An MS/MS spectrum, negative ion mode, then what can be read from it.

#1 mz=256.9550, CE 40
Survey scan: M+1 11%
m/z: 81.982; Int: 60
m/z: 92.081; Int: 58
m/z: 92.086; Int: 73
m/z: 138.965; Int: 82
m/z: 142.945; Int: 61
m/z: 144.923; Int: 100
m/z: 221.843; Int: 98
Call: Reads as inorganic or metal-containing ion. Confidence 0.80. Observed at 271 s.

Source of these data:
Organism: Canis lupus familiaris
Mass spectrometer: Thermo Q Exactive Orbitrap
Preparation in this study: Serum (100 µL) precipitated with 8:1:1 acetonitrile:methanol:acetone, dried, reconstituted in 0.1% formic acid; reversed-phase C18-PFP UHPLC, Q Exactive Orbitrap, positive and negative ESI separate injections.
Material: serum
Run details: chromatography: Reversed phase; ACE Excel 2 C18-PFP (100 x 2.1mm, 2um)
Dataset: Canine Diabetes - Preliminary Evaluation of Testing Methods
